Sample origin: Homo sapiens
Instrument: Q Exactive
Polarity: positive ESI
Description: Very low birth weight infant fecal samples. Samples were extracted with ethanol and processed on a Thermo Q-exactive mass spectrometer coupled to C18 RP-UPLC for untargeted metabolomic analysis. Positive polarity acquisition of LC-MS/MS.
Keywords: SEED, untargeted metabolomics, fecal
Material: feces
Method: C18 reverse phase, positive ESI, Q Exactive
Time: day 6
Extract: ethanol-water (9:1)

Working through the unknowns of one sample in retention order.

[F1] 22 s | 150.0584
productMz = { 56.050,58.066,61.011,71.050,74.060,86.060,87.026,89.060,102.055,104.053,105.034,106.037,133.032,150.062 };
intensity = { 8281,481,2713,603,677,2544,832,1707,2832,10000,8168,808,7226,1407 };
annotation = ["C3H6N+ (loss of C2H6O2S)","C3H8N+ (loss of C2H4O2S)","C2H5S+ (loss of C3H7NO2)","C4H7O+ (loss of CH5NOS)","C3H8NO+ (loss of C2H4OS)","C4H8NO+ (loss of CH4OS)","C4H7S+ (loss of CH5NO2)","C4H9O2+ (loss of CH3NS)","C4H8NO2+ (loss of CH4S)","C4H10NS+ (loss of CH2O2)","","","C5H9O2S+ (loss of NH3)",""]
Interpretation: Likely Methionine, CSCCC(N)C(=O)O (C5H11NO2S, [M+H]+).
Structure candidates for C5H11NO2S [M+H]+, most likely first: Methionine, CSCCC(N)C(=O)O (0.88); none of these (0.12)

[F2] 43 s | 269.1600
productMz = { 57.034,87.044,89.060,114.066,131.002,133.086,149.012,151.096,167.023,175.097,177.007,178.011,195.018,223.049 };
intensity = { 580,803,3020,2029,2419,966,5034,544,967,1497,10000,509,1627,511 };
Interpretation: Ion C11H25O7+, likely [M+H]+ of C11H24O7; structure open. Much of the strong signal is not assigned to this ion.

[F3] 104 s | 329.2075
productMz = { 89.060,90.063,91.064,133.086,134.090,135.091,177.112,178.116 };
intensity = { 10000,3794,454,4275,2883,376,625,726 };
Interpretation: Likely heptaethylene glycol, OCCOCCOCCOCCOCCOCCOCCO (C14H30O8, [M+H]+). The selected precursor is its M+2 isotope peak.

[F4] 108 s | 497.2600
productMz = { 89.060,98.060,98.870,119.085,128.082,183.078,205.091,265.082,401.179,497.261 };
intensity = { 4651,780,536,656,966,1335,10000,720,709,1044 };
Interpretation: Best ion formula, uncertain: C20H42NaO12+. Another ion of the same compound would help confirm this. Much of the strong signal is not assigned to this ion.

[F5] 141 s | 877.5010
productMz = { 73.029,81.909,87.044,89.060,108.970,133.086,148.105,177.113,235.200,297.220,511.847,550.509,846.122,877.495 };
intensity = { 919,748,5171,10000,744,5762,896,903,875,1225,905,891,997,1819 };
annotation = ["C3H5O2+","","C4H7O2+","C4H9O2+","","C6H13O3+","","C8H17O4+","","","","","","C38H78NaO20+ precursor"]
Interpretation: [M+Na]+ of C38H78O20; best candidate, uncertain: OCCOCCOCCOCCOCCOCCOCCOCCOCCOCCOCCOCCOCCOCCOCCOCCOCCOCCOCCO. Another ion of the same compound would help confirm this.

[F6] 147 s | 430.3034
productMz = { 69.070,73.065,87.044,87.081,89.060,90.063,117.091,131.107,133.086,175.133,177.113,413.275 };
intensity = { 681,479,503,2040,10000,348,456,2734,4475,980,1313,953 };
annotation = ["C5H9+","C4H9O+","C4H7O2+","C5H11O+","C4H9O2+","","C6H13O2+","C7H15O2+","C6H13O3+","C9H19O3+","C8H17O4+","C19H41O9+ (loss of NH3)"]
Interpretation: [M+NH4]+ of C19H40O9; best candidate, uncertain: CCCOCCOCCOCCOCCOCCOCCOCCOCCO.
Structure candidates for C19H40O9 [M+NH4]+, most likely first: CCCOCCOCCOCCOCCOCCOCCOCCOCCO (0.54); CC(C)OCCOCCOCCOCCOCCOCCOCCOCCO (0.07); none of these (0.39)

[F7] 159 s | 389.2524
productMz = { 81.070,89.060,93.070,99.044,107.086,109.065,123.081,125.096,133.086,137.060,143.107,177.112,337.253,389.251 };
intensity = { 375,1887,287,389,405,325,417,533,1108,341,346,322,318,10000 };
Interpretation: Ranked ion formulas (unconfirmed): C20H37O7+ (96% of fragment height). Low-mass fragments fit 107.086 C8H11+, 93.070 C7H9+, 89.060 C4H9O2+, 81.070 C6H9+. Commonly read as 89.060 (polyethylene glycol unit), though other structures fit.

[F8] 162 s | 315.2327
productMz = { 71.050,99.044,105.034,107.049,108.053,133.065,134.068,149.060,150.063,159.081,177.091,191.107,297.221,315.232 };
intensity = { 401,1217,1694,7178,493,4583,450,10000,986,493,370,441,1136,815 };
annotation = ["C4H7O+","C5H7O2+","C7H5O+","C7H7O+","","C9H9O+","","C9H9O2+","","C11H11O+","","C12H15O2+","C21H29O+ (loss of H2O)","C21H31O2+ precursor"]
Interpretation: Best ion formula, uncertain: C21H31O2+. This scan alone may not settle the call.
Structure candidates for C21H30O2 [M+H]+, most likely first: 7-Dehydropregnenolone, CC(=O)C1CCC2C3=CC=C4CC(O)CCC4(C)C3CCC12C (0.22); none of these (0.78)
